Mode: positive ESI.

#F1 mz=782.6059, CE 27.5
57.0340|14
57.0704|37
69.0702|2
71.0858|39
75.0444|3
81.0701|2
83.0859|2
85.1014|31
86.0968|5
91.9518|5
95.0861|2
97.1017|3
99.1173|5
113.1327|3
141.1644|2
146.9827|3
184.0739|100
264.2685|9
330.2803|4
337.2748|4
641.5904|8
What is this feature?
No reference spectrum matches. Formula: undetermined. By mass alone: 99.1173 C7H15+, 85.1014 C6H13+, 71.0858 C5H11+, 57.0704 C4H9+, 57.0340 C3H5O+. It comes off at 904 s.

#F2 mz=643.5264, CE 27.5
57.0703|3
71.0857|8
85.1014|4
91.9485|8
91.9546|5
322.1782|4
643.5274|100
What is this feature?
Best ion formula, uncertain: C39H72NaO5+. This ion alone may not settle the call. It comes off at 904 s.

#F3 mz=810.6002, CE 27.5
86.0966|29 C5H12N+
87.1000|4
91.9507|2
146.9822|27
184.0739|19 C5H15NO4P+
587.5960|3
605.6058|2
626.5868|14 C42H76NO2+
627.5903|100
750.5836|3
751.5830|35
Which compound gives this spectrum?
Ion C46H85NO8P+, likely [M+H]+ of C46H84NO8P; structure open. Class: Glycerophospholipids. Estimated probability 0.87. The spectrum may be mixed. It comes off at 904 s.

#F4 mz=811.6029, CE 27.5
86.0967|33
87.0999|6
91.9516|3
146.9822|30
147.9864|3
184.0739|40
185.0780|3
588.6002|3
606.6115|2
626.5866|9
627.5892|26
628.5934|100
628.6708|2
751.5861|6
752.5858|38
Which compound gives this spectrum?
Probably PC 38:4, C46H84NO8P, as [M+H]+. What was isolated is the M+1 isotope of that ion. Estimated probability 0.76. The spectrum may be mixed. It comes off at 905 s.

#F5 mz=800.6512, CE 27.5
86.0967|3
184.0739|100 C5H15NO4P+
Which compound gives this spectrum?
Probably PC O-38:2, C46H90NO7P, as [M+H]+. Estimated probability 0.89. It comes off at 907 s.

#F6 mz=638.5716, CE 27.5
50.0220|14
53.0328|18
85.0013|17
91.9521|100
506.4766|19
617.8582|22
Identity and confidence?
Best ion formula, uncertain: C39H76NO5+. A better scan would help confirm this. Much of the strong signal is not assigned to this ion. It comes off at 908 s.

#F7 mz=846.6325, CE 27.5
71.0858|21 C5H11+
85.1016|26 C6H13+
86.0967|52 C5H12N+
91.9502|42
91.9554|19
135.0033|15
146.9819|100 C2H5NaO4P+
184.0741|43
663.5711|56
787.5599|81 C45H81NaO7P+ (loss of C3H9N)
Annotation?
Probably PC O-40:4, C48H90NO7P, as [M+Na]+. A better scan would help confirm this. Estimated probability 0.79. It comes off at 908 s.

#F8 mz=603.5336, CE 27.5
55.0547|12 C4H7+
57.0703|60 C4H9+
67.0546|41 C5H7+
69.0702|18 C5H9+
71.0858|43 C5H11+
81.0702|75 C6H9+
83.0857|25 C6H11+
85.1014|26 C6H13+
91.9515|81
93.0702|18 C7H9+
95.0858|100 C7H11+
97.1016|35 C7H13+
107.0858|19 C8H11+
109.1017|65 C8H13+
111.1174|9 C8H15+
121.1014|16 C9H13+
123.1172|25 C9H15+
137.1328|21 C10H17+
147.1173|11 C11H15+
149.1330|8 C11H17+
163.1483|11 C12H19+
179.8721|9
191.8107|8
263.2378|24 C18H31O+
267.2687|11 C18H35O+
341.3072|17 C21H41O3+
557.2386|9
603.5382|53 C39H71O4+ precursor
What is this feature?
Ion C39H71O4+, likely [M+H-H2O]+ of C39H72O5; structure open. Estimated probability 0.80. It comes off at 908 s.

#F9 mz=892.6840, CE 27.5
86.0968|8 C5H12N+
91.9475|4
91.9537|7
146.9815|3
184.0738|100 C5H15NO4P+
232.9424|2
547.4243|2
627.5898|11
751.5749|9
Which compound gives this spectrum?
A weak lead: PC 44:5, C52H94NO8P, [M+H]+. Estimated probability 0.69. It comes off at 908 s.

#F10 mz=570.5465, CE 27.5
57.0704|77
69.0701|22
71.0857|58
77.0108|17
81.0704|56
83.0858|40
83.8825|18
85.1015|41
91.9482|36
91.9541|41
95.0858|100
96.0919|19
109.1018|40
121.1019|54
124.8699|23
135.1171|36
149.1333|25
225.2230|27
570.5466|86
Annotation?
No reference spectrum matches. Formula candidates: C35H72NO4+ (score 0.76, explains 77%). If C35H72NO4+: main product ions: 225.2230 C15H29O+, 149.1333 C11H17+, 135.1171 C10H15+, 121.1019 C9H13+, 109.1018 C8H13+, 95.0858 C7H11+, 85.1015 C6H13+, 83.0858 C6H11+, 81.0704 C6H9+, 71.0857 C5H11+, 69.0701 C5H9+, 57.0704 C4H9+. It comes off at 908 s.

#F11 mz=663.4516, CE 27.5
70.9867|9
91.9520|55
105.8516|9
200.8653|11
439.2031|26 C26H32O4P+
495.2670|100 C30H40O4P+
551.3268|33 C34H48O4P+
607.3922|20 C38H56O4P+ (loss of C4H8)
What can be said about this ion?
[M+H]+ of C42H63O4P; probably Tris(2,4-di-tert-butylphenyl)phosphate, CC(C)(C)c1ccc(OP(=O)(Oc2ccc(C(C)(C)C)cc2C(C)(C)C)Oc2ccc(C(C)(C)C)cc2C(C)(C)C)c(C(C)(C)C)c1 or a near isomer. Estimated probability 0.85. It comes off at 911 s.
Ranked candidates for C42H63O4P [M+H]+: Tris(2,4-di-tert-butylphenyl)phosphate, CC(C)(C)c1ccc(OP(=O)(Oc2ccc(C(C)(C)C)cc2C(C)(C)C)Oc2ccc(C(C)(C)C)cc2C(C)(C)C)c(C(C)(C)C)c1 (0.38); tris(3,5-ditert-butylphenyl) phosphate, CC(C)(C)c1cc(OP(=O)(Oc2cc(C(C)(C)C)cc(C(C)(C)C)c2)Oc2cc(C(C)(C)C)cc(C(C)(C)C)c2)cc(C(C)(C)C)c1 (0.04); something else (0.58)

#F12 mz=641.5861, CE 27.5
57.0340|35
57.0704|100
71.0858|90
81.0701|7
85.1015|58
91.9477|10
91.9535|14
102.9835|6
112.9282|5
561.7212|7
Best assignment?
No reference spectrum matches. Formula candidates: C43H77O3+ (score 0.85, explains 71%). Top candidate: [M+H]+ of C43H76O3. If C43H77O3+: assigned ions: 85.1015 C6H13+, 81.0701 C6H9+, 71.0858 C5H11+, 57.0704 C4H9+, 57.0340 C3H5O+. It comes off at 911 s.

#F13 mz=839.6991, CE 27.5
86.0969|6 C5H12N+
91.9512|4
146.9823|10
184.0740|100 C5H15NO4P+
656.5687|4
Identity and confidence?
Ion C49H96N2O6P+, likely [M+H]+ of C49H95N2O6P; structure open. Estimated probability 0.83. It comes off at 911 s.

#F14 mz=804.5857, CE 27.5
56.0400|8
57.0340|24 C3H5O+
57.0704|47 C4H9+
71.0859|48 C5H11+
71.0893|10
85.1014|40 C6H13+
86.0968|17 C5H12N+
91.9483|18
91.9543|18
120.9661|55
145.9983|16 C2H6NNaO3P+
146.9818|13 C2H5NaO4P+
164.0088|100 C2H8NNaO4P+
184.0740|49
185.0771|11
203.8381|11
267.8790|11
425.4162|11
550.9987|10
574.9286|11
618.9212|10
621.4864|19
641.5829|43
663.5684|62 C43H76NaO3+
681.5864|17
761.5434|60 C43H79NaO7P+ (loss of C2H5N)
804.5853|12 C45H84NNaO7P+ precursor
Annotation?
Best ion formula, uncertain: C45H84NNaO7P+. Class: Glycerophospholipids. Estimated probability 0.66. It comes off at 911 s.

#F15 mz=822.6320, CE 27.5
57.0340|21 C3H5O+
57.0704|38 C4H9+
69.0700|6 C5H9+
71.0860|42 C5H11+
85.1015|33 C6H13+
86.0967|69 C5H12N+
91.9477|6
91.9525|28
99.1171|9 C7H15+
146.9821|99 C2H5NaO4P+
184.0738|100
434.3668|7
508.5154|6
617.5880|27
639.5754|38
763.5662|74 C43H81NaO7P+ (loss of C3H9N)
822.6387|15 C46H90NNaO7P+ precursor
Which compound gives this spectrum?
Best ion formula, uncertain: C46H90NNaO7P+. Class: Glycerophospholipids. Estimated probability 0.79. It comes off at 913 s.

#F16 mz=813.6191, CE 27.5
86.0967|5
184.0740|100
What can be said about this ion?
Probably PC 38:3, C46H86NO8P, as [M+H]+. What was isolated is the M+1 isotope of that ion. Estimated probability 0.85. The spectrum may be mixed. It comes off at 914 s.

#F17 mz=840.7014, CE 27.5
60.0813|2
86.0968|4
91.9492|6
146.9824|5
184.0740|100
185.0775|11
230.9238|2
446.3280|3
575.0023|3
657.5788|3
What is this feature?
Probably SM 44:3;O2, C49H95N2O6P, as [M+H]+. What was isolated is the M+1 isotope of that ion. Estimated probability 0.79. It comes off at 914 s.

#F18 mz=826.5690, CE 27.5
86.0967|5 C5H12N+
91.9480|3
91.9540|6
125.0006|2
162.9567|4
167.9805|6
184.0740|100
185.0778|6
303.9364|2
796.9595|2
809.9427|2
826.5716|16 C44H86KNO8P+ precursor
Annotation?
Probably PC 36:1, C44H86NO8P, as [M+K]+. This ion alone may not settle the call. Estimated probability 0.77. The spectrum may be mixed. It comes off at 914 s.

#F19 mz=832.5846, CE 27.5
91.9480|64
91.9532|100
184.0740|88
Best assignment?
Best ion formula, uncertain: C48H83NO8P+. The spectrum may be mixed. It comes off at 914 s.

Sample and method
Sample origin: Mus musculus
Mass spectrometer: Thermo Q Exactive Orbitrap
Medium: high-fat diet
Treatment: dimethyl fumarate
Material: blood plasma
This injection: chromatography: Reversed phase; Thermo Acclaim C30 (150 x 2.1mm,3um); diet: HFD; sample source: Plasma
Project: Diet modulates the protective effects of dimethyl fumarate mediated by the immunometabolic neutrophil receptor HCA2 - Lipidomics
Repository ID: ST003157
